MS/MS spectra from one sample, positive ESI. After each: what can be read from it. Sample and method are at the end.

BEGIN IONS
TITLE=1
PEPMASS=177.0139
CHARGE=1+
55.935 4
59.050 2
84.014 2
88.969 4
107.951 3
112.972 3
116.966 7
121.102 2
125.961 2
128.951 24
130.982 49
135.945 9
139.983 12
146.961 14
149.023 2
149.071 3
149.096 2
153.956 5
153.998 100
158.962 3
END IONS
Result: Reads as inorganic or metal-containing ion. Estimated probability 0.80. Retention 286 s.

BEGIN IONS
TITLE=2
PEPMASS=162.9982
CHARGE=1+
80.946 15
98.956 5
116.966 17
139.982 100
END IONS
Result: Reads as inorganic or metal-containing ion. Estimated probability 0.80. Retention 287 s.

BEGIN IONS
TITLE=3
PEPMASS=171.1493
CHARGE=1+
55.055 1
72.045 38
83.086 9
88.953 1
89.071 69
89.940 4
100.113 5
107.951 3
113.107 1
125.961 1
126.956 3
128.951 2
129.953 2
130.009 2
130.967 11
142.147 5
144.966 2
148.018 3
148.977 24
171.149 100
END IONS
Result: [M+H]+ of C9H18N2O; best candidate, uncertain: 3-Cyclohexyl-1,1-dimethylurea, CN(C)C(=O)NC1CCCCC1. Estimated probability 0.58. Retention 289 s.
Ranked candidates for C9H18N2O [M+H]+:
- 3-Cyclohexyl-1,1-dimethylurea, CN(C)C(=O)NC1CCCCC1 0.58
- not listed 0.42
Fragment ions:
- 72.045 C3H6NO+ loss of C6H13N
- 83.086 C6H11+ loss of C3H8N2O
- 89.071 C3H9N2O+ loss of C6H10
- 100.113 C6H14N+ loss of C3H5NO
- 171.149 C9H19N2O+ precursor

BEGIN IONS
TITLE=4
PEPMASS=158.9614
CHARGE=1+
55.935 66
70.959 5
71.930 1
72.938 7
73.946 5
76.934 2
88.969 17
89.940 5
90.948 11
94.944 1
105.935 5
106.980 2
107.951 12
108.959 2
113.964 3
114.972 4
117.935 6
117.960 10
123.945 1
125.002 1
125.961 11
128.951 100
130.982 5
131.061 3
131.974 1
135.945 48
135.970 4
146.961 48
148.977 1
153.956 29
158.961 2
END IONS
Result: Reads as inorganic or metal-containing ion. Estimated probability 0.80. Retention 291 s.

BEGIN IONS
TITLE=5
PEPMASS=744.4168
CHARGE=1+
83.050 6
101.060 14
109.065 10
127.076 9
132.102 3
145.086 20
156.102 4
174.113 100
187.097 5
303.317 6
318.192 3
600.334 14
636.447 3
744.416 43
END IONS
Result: Tentatively COC1C(OC(C)=O)CC(=O)OC(C)CC=CC=CC(O)C(C)CC(CC=O)C1OC1OC(C)C(OC2CC(C)(O)C(O)C(C)O2)C(N(C)C)C1O or a related isomer (C37H61NO14, [M+H]+). Class: Organooxygen compounds. Estimated probability 0.52. Retention 292 s.
Ranked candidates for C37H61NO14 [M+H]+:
- COC1C(OC(C)=O)CC(=O)OC(C)CC=CC=CC(O)C(C)CC(CC=O)C1OC1OC(C)C(OC2CC(C)(O)C(O)C(C)O2)C(N(C)C)C1O 0.36
- COC1C(O)CC(=O)OC(C)CC=CC=CC(OC(C)=O)C(C)CC(CC=O)C1OC1OC(C)C(OC2CC(C)(O)C(O)C(C)O2)C(N(C)C)C1O 0.18
- not listed 0.46
Fragment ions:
- 83.050 C5H7O+
- 101.060 C5H9O2+
- 109.065 C7H9O+
- 127.076 C7H11O2+
- 145.086 C7H13O3+
- 156.102 C8H14NO2+
- 174.113 C8H16NO3+
- 187.097 C9H15O4+
- 744.416 C37H62NO14+ precursor

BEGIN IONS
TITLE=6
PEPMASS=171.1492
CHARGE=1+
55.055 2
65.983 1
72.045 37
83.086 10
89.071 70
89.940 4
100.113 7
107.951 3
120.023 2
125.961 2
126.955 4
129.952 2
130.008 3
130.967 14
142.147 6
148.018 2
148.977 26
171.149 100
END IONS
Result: [M+H]+ of C9H18N2O; best candidate, uncertain: 3-Cyclohexyl-1,1-dimethylurea, CN(C)C(=O)NC1CCCCC1. Estimated probability 0.58. Retention 295 s.
Ranked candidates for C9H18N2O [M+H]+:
- 3-Cyclohexyl-1,1-dimethylurea, CN(C)C(=O)NC1CCCCC1 0.58
- not listed 0.42
Fragment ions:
- 72.045 C3H6NO+ loss of C6H13N
- 83.086 C6H11+ loss of C3H8N2O
- 89.071 C3H9N2O+ loss of C6H10
- 100.113 C6H14N+ loss of C3H5NO
- 171.149 C9H19N2O+ precursor

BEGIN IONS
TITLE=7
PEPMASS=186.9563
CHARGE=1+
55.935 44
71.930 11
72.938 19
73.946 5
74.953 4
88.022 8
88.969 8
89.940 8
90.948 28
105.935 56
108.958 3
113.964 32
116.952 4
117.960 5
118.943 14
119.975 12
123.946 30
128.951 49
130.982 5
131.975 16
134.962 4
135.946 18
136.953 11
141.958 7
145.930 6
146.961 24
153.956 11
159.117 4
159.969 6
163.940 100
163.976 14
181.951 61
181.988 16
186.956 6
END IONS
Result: Reads as inorganic or metal-containing ion. Estimated probability 0.80. Retention 295 s.

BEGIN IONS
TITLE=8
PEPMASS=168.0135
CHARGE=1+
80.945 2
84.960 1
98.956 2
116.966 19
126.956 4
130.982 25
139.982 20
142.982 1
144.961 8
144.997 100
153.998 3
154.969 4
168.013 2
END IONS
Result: Reads as inorganic or metal-containing ion. Estimated probability 0.80. Retention 296 s.

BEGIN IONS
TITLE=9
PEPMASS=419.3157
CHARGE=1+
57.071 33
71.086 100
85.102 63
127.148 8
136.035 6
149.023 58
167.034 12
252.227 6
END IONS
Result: C26H43O4+; most likely C26H42O4 as [M+H]+. No structure assigned. Estimated probability 0.97. Retention 297 s.
Ranked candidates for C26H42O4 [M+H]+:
- Diisononyl phthalate, CC(C)CCCCCCOC(=O)c1ccccc1C(=O)OCCCCCCC(C)C 0.30
- Bis(3,5,5-trimethylhexyl) phthalate, CC(CCOC(=O)c1ccccc1C(=O)OCCC(C)CC(C)(C)C)CC(C)(C)C 0.05
- bis(2,4-dimethylheptyl) benzene-1,2-dicarboxylate, CCCC(C)CC(C)COC(=O)c1ccccc1C(=O)OCC(C)CC(C)CCC 0.03
- not listed 0.62
Fragment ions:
- 57.071 C4H9+
- 71.086 C5H11+
- 85.102 C6H13+
- 127.148 C9H19+
- 149.023 C8H5O3+
- 167.034 C8H7O4+

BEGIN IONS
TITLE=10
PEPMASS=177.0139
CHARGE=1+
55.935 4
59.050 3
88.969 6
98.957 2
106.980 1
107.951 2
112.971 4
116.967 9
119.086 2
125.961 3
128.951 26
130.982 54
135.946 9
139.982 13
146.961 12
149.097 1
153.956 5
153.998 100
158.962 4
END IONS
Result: Reads as inorganic or metal-containing ion. Estimated probability 0.80. Retention 297 s.

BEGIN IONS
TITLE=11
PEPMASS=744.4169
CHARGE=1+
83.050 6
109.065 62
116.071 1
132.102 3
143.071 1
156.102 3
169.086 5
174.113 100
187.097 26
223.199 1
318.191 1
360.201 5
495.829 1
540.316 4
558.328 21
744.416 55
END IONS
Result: C37H62NO14+; most likely C37H61NO14 as [M+H]+. No structure assigned. Class: Organooxygen compounds. Estimated probability 0.98. Retention 297 s.
Ranked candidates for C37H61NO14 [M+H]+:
- Leucomycin A9, COC1C(O)CC(=O)OC(C)CC=CC=CC(O)C(C)CC(CC=O)C1OC1OC(C)C(OC2CC(C)(O)C(OC(C)=O)C(C)O2)C(N(C)C)C1O 0.30
- COC1C(O)CC(=O)OC(C)CC=CC=CC(O)C(C)CC(CC=O)C1OC1OC(C)C(OC2CC(C)(OC(C)=O)C(O)C(C)O2)C(N(C)C)C1O 0.03
- not listed 0.67
Fragment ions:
- 83.050 C5H7O+
- 109.065 C7H9O+
- 169.086 C9H13O3+
- 174.113 C8H16NO3+
- 187.097 C9H15O4+
- 360.201 C17H30NO7+
- 540.316 C28H46NO9+
- 558.328 C28H48NO10+
- 744.416 C37H62NO14+ precursor

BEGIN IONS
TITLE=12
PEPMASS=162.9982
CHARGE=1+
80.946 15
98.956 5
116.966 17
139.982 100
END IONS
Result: Reads as inorganic or metal-containing ion. Estimated probability 0.80. Retention 299 s.

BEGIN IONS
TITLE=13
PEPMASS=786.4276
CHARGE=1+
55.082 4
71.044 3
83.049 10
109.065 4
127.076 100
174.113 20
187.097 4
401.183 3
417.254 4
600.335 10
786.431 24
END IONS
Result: Tentatively Leucomycin A8, COC1C(OC(C)=O)CC(=O)OC(C)CC=CC=CC(O)C(C)CC(CC=O)C1OC1OC(C)C(OC2CC(C)(O)C(OC(C)=O)C(C)O2)C(N(C)C)C1O or a related isomer (C39H63NO15, [M+H]+). Estimated probability 0.52. Retention 300 s.
Ranked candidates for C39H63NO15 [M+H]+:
- Leucomycin A8, COC1C(OC(C)=O)CC(=O)OC(C)CC=CC=CC(O)C(C)CC(CC=O)C1OC1OC(C)C(OC2CC(C)(O)C(OC(C)=O)C(C)O2)C(N(C)C)C1O 0.21
- COC1C(OC(C)=O)CC(=O)OC(C)CC=CC=CC(O)C(C)CC(CC=O)C1OC1OC(C)C(OC2CC(C)(OC(C)=O)C(O)C(C)O2)C(N(C)C)C1O 0.18
- COC1C(O)CC(=O)OC(C)CC=CC=CC(OC(C)=O)C(C)CC(CC=O)C1OC1OC(C)C(OC2CC(C)(O)C(OC(C)=O)C(C)O2)C(N(C)C)C1O 0.08
- not listed 0.53
Fragment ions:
- 83.049 C5H7O+
- 109.065 C7H9O+
- 127.076 C7H11O2+
- 174.113 C8H16NO3+
- 187.097 C9H15O4+
- 786.431 C39H64NO15+ precursor

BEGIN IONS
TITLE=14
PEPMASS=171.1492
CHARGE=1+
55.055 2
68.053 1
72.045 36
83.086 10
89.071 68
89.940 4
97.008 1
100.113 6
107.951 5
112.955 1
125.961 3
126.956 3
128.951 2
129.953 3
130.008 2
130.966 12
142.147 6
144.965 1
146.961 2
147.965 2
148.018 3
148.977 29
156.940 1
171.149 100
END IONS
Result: [M+H]+ of C9H18N2O; best candidate, uncertain: 3-Cyclohexyl-1,1-dimethylurea, CN(C)C(=O)NC1CCCCC1. Estimated probability 0.58. Retention 300 s.
Ranked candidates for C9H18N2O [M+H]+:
- 3-Cyclohexyl-1,1-dimethylurea, CN(C)C(=O)NC1CCCCC1 0.58
- not listed 0.42
Fragment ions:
- 72.045 C3H6NO+ loss of C6H13N
- 83.086 C6H11+ loss of C3H8N2O
- 89.071 C3H9N2O+ loss of C6H10
- 100.113 C6H14N+ loss of C3H5NO
- 171.149 C9H19N2O+ precursor

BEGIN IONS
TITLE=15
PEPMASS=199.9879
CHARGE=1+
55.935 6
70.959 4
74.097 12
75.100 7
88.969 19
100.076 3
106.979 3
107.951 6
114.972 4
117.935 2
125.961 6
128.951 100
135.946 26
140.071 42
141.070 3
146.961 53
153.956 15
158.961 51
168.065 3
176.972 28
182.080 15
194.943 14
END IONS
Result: Reads as inorganic or metal-containing ion. Estimated probability 0.80. Retention 301 s.

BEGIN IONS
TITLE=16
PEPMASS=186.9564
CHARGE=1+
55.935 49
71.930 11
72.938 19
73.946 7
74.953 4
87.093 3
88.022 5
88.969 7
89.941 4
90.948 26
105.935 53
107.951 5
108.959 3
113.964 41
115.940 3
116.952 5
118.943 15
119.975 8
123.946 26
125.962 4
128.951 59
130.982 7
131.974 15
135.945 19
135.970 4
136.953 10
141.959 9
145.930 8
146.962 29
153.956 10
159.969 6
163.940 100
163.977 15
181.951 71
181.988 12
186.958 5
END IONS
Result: Reads as inorganic or metal-containing ion. Estimated probability 0.80. Retention 301 s.

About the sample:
Mass spectrometer: Q Exactive HF
Preparation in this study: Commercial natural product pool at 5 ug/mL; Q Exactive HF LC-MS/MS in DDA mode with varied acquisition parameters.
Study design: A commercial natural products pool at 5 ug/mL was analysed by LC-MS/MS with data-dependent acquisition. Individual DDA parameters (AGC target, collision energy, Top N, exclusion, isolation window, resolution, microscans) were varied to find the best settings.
Dose: 5 ug/mL
Method: DDA, NCE 20
Material: commercial natural products pool
Project: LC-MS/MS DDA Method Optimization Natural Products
